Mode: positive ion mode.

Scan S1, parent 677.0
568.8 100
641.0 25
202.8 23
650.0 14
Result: Likely inorganic or metal-containing ion. RT 7.5 min. Collision energy 35.

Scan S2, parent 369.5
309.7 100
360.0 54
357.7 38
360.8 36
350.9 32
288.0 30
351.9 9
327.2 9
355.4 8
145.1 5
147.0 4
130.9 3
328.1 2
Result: Likely inorganic or metal-containing ion. RT 8.7 min. Collision energy 35.

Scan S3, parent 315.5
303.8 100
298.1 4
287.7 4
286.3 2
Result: Likely inorganic or metal-containing ion. RT 8.9 min. Collision energy 35.

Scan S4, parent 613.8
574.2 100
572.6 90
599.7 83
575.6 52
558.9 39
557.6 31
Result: Likely inorganic or metal-containing ion. RT 6.8 min. Collision energy 35.

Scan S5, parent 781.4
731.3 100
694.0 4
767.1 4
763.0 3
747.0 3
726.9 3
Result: Likely multiply charged ion. This ion alone may not settle the call. The spectrum may be mixed. RT 31.2 min. Collision energy 35.

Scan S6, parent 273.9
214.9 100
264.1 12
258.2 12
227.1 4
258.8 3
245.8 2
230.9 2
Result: Likely inorganic or metal-containing ion. RT 9.9 min. Collision energy 35.

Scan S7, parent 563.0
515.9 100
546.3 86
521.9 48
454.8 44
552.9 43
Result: Likely inorganic or metal-containing ion. RT 5.9 min. Collision energy 35.

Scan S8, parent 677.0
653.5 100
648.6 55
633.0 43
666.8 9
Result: Likely inorganic or metal-containing ion. RT 6.8 min. Collision energy 35.

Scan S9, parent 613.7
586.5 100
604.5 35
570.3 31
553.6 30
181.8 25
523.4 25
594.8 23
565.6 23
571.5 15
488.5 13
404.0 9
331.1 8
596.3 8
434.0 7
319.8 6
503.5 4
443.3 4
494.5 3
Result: Likely inorganic or metal-containing ion. RT 23.3 min. Collision energy 35.

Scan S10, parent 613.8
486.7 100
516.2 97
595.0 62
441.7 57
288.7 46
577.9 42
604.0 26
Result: Likely inorganic or metal-containing ion. RT 21.7 min. Collision energy 35.

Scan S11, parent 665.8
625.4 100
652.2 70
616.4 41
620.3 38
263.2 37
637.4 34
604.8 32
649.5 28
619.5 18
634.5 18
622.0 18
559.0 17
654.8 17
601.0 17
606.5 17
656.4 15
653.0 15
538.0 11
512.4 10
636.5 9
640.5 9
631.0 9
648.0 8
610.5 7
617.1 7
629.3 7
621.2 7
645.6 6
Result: Likely multiply charged ion. This ion alone may not settle the call. The spectrum may be mixed. RT 36.3 min. Collision energy 35.

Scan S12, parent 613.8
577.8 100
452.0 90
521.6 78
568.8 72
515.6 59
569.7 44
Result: Likely inorganic or metal-containing ion. RT 28.1 min. Collision energy 35.

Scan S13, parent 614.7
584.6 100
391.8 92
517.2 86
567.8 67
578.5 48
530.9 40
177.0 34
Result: Likely inorganic or metal-containing ion. RT 6.8 min. Collision energy 35.

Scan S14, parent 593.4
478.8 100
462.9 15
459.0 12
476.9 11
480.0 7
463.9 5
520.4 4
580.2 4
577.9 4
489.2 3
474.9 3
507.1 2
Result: Likely multiply charged ion. This ion alone may not settle the call. RT 10.0 min. Collision energy 35.

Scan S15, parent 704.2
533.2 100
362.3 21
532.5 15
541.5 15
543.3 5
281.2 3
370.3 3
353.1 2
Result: Likely multiply charged ion. This ion alone may not settle the call. RT 12.7 min. Collision energy 35.

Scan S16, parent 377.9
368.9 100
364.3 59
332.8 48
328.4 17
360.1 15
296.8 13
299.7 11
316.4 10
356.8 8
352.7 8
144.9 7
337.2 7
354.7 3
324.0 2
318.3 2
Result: Likely inorganic or metal-containing ion. RT 9.0 min. Collision energy 35.

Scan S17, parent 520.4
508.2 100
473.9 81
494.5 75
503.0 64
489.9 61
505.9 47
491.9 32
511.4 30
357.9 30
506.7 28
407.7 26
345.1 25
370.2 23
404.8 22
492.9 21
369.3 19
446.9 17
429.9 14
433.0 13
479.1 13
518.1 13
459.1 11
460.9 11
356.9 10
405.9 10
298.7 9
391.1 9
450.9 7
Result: Likely multiply charged ion. This ion alone may not settle the call. RT 10.0 min. Collision energy 35.

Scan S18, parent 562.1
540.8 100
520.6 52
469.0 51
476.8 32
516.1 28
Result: Likely inorganic or metal-containing ion. RT 6.4 min. Collision energy 35.

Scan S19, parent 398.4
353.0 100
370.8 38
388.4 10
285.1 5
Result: Likely multiply charged ion. This ion alone may not settle the call. RT 9.8 min. Collision energy 35.

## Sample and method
Listed for the study as a whole: food metagenome, blank sample
Acquired on: LTQ-FT (Thermo Fisher Scientific)
This injection: organism: food metagenome; food: Lactic acid bacteria beverages
Dataset: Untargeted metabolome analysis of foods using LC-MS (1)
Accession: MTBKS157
